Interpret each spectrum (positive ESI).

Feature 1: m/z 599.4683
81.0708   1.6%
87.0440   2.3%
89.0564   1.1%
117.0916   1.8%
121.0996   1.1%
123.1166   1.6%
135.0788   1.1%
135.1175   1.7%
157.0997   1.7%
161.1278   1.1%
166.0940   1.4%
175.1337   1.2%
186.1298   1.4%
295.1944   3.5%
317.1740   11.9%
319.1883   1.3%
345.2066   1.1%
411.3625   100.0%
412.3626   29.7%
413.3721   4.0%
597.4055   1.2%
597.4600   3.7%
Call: C38H63O5+; most likely C38H62O5 as [M+H]+. No structure assigned. tR 9.2 min.
Assigned peaks: 317.1740 C19H25O4+ | 411.3625 C29H47O+
Structure candidates for C38H62O5 [M+H]+, most likely first: CCC(CCC(C)C1CCC2C3C(=O)C=C4CC(OC(=O)CCCCCCCC(=O)O)CCC4(C)C3CCC12C)C(C)C (in silico), p=15% | none of these, p=85%

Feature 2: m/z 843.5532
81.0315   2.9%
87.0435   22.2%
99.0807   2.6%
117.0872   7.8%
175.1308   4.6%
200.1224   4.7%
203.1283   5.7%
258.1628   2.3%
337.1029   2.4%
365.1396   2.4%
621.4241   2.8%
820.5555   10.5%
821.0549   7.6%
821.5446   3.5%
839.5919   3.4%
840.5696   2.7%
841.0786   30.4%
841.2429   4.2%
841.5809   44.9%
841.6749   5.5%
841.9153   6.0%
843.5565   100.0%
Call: Low-mass fragments fit 99.0807 C6H11O+, 87.0435 C4H7O2+. tR 9.2 min.

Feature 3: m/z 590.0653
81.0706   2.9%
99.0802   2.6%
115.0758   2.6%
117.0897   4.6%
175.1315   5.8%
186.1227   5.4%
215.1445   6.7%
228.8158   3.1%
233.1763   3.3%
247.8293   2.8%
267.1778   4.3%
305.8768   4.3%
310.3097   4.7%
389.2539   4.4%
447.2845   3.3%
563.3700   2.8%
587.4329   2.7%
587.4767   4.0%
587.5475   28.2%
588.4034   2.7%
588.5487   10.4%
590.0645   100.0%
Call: Reads as inorganic or metal-containing ion. A better scan would help confirm this. tR 9.2 min.

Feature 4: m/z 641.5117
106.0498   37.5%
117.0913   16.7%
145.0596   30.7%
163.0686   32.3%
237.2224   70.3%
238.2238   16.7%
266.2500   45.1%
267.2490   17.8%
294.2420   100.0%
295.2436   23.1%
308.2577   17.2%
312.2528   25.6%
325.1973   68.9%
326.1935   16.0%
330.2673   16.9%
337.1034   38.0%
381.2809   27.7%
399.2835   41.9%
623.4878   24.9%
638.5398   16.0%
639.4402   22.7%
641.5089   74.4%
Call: C36H69N2O7+; most likely C36H68N2O7 as [M+H]+. No structure assigned. tR 9.2 min.

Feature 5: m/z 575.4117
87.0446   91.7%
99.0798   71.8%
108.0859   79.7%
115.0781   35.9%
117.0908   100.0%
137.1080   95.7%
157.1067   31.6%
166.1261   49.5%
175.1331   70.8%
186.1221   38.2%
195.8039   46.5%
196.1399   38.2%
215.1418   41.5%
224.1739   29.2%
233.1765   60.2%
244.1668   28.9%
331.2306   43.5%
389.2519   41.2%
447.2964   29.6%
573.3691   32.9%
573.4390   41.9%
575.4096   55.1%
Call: Low-mass fragments fit 137.1080 C8H13N2+, 87.0446 C4H7O2+. tR 9.2 min.

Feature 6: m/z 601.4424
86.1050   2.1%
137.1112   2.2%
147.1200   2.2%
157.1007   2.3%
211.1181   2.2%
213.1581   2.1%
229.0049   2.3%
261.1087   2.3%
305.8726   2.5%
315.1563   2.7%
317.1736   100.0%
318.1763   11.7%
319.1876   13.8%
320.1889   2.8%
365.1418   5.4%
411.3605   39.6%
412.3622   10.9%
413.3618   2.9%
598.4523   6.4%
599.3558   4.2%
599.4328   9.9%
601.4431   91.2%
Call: Best ion formula, uncertain: C37H61O6+. A better scan would help confirm this. tR 9.2 min.
Assigned peaks: 317.1736 C19H25O4+ | 411.3605 C29H47O+ | 601.4431 C37H61O6+ (precursor)

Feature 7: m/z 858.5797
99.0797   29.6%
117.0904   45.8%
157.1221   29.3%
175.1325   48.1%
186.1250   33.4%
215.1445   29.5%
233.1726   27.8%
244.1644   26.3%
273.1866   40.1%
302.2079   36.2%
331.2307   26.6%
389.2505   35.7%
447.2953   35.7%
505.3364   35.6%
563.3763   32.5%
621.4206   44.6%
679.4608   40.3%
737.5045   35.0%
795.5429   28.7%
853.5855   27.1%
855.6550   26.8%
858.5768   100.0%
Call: No annotation. tR 9.2 min.

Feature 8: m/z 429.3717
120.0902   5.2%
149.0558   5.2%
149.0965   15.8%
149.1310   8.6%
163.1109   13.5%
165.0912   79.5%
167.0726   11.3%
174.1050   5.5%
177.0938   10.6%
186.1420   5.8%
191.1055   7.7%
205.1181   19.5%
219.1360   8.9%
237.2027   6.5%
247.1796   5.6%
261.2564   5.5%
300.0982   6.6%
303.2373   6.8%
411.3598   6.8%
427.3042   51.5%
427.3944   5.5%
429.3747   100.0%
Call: Composition C29H49O2+; not identified further. tR 9.2 min.

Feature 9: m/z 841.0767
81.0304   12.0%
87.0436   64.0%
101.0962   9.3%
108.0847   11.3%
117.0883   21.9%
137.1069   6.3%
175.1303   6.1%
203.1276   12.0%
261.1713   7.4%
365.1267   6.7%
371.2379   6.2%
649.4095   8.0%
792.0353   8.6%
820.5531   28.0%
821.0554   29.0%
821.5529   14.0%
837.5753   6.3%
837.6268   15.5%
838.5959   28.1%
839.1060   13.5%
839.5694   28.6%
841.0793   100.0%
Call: Low-mass fragments fit 137.1069 C8H13N2+, 101.0962 C6H13O+, 87.0436 C4H7O2+. tR 9.2 min.

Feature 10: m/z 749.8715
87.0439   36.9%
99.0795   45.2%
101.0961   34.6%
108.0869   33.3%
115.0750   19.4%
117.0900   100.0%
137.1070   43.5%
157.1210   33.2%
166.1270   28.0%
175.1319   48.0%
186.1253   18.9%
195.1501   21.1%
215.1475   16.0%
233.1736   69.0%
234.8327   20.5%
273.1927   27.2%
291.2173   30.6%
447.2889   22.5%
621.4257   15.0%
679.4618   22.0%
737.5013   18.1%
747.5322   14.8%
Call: Low-mass fragments fit 137.1070 C8H13N2+, 101.0961 C6H13O+, 87.0439 C4H7O2+. tR 9.2 min.

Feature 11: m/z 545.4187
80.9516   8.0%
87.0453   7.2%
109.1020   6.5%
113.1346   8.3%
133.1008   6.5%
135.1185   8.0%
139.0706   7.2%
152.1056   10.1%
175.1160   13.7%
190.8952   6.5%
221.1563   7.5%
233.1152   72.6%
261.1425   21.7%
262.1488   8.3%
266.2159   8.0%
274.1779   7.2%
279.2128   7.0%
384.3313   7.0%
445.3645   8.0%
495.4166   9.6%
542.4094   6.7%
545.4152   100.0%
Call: Low-mass fragments fit 133.1008 C10H13+. tR 9.2 min.

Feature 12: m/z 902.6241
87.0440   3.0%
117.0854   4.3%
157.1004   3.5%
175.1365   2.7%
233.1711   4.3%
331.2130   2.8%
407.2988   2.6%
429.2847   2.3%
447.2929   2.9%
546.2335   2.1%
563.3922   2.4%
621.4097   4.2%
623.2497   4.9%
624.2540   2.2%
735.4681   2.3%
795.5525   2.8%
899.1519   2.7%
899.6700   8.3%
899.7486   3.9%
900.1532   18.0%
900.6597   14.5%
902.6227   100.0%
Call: Low-mass fragments fit 157.1004 C12H13+, 87.0440 C4H7O2+. tR 9.3 min.

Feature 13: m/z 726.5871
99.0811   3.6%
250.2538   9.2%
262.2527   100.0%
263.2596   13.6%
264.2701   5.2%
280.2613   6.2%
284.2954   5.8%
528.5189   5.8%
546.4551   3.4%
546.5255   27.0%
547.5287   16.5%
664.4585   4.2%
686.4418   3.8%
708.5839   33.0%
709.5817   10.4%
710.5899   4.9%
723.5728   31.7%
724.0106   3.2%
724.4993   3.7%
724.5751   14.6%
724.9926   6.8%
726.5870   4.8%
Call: A weak lead: HexCer 36:2;O2, C42H79NO8, [M+H]+. tR 9.3 min.
Assigned peaks: 250.2538 C17H32N+ | 262.2527 C18H32N+ | 284.2954 C18H38NO+ | 546.5255 C36H68NO2+ | 709.5817 C42H79NO7+• | 726.5870 C42H80NO8+ (precursor)

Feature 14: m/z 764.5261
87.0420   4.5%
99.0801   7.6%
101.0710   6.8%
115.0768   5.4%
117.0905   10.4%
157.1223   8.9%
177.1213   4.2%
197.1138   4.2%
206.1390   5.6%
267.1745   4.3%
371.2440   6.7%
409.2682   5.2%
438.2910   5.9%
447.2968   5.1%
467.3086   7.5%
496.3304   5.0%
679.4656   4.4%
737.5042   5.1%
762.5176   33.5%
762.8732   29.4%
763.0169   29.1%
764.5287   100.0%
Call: Low-mass fragments fit 157.1223 C9H17O2+, 101.0710 C4H9N2O+. tR 9.3 min.

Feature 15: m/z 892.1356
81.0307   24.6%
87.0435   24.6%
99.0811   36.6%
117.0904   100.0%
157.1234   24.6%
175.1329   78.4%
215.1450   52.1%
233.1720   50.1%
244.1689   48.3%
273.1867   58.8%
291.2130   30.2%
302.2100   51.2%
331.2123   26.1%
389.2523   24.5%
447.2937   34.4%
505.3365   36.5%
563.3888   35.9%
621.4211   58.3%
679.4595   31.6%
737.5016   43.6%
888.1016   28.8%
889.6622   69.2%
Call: Low-mass fragments fit 99.0811 C6H11O+, 87.0435 C4H7O2+. tR 9.3 min.

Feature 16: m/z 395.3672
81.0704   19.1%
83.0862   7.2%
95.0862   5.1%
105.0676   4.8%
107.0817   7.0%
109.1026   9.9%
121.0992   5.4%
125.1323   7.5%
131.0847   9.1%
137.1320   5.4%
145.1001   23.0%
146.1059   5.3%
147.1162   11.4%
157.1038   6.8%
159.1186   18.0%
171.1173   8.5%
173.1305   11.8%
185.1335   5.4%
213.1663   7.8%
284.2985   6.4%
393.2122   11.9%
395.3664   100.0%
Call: Best ion formula, uncertain: C29H47+. tR 9.3 min.

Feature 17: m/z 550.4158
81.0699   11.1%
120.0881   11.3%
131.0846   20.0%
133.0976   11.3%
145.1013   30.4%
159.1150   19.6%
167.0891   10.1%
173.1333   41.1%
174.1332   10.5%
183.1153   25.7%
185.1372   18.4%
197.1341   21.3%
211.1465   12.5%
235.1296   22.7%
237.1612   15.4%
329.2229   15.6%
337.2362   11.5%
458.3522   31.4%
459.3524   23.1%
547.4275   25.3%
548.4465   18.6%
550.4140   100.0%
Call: Losses from the precursor: C3H9NO2 to 459.3524. Low-mass fragments fit 145.1013 C11H13+, 131.0846 C10H11+, 81.0699 C6H9+. tR 9.3 min.

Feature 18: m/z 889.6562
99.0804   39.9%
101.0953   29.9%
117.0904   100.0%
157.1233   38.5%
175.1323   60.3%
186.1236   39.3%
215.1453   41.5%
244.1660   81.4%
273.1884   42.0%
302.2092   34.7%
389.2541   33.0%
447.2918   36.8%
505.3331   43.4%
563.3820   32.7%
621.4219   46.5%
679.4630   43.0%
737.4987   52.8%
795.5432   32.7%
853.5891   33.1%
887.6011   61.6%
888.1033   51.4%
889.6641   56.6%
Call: Low-mass fragments fit 99.0804 C6H11O+. tR 9.3 min.

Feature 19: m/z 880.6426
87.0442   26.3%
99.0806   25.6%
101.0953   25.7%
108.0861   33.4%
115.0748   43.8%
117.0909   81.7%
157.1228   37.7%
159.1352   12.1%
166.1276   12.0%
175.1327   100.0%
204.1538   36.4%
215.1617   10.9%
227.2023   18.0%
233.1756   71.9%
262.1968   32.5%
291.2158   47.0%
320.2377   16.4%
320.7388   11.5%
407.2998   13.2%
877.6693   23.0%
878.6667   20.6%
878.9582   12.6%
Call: Low-mass fragments fit 157.1228 C9H17O2+, 117.0909 C6H13O2+, 99.0806 C6H11O+, 87.0442 C4H7O2+. tR 9.3 min.

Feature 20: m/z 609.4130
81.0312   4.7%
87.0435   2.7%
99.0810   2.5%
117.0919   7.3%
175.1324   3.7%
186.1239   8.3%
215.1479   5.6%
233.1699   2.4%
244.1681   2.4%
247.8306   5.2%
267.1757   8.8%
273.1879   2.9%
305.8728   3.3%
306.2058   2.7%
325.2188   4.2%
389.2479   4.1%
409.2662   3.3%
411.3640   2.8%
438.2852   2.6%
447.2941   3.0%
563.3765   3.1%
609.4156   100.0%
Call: Low-mass fragments fit 99.0810 C6H11O+, 87.0435 C4H7O2+. tR 9.3 min.

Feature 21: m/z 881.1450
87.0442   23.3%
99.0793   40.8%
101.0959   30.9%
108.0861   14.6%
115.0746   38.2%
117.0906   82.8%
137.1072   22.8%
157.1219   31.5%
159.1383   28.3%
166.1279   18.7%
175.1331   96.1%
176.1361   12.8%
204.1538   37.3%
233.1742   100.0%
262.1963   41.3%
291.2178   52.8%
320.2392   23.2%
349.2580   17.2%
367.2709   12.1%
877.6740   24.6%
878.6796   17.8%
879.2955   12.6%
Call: Low-mass fragments fit 159.1383 C9H19O2+, 137.1072 C8H13N2+, 87.0442 C4H7O2+. tR 9.4 min.

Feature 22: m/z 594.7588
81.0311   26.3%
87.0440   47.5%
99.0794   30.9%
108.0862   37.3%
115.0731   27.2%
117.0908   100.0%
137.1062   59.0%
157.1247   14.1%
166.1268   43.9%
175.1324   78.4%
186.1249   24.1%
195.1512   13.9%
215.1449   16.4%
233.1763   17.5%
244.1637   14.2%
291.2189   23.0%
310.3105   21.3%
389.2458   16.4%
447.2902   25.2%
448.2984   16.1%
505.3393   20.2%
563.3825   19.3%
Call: Low-mass fragments fit 137.1062 C8H13N2+, 87.0440 C4H7O2+. tR 9.4 min.

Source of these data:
Species: Homo sapiens
MS platform: maXis
Preparation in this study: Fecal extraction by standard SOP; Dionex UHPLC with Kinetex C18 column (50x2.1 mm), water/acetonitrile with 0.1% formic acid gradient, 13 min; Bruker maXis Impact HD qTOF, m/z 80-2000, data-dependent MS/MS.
Material: feces
Title: Danone fermentation study
Tags: fecal, fermentation, fermented foods
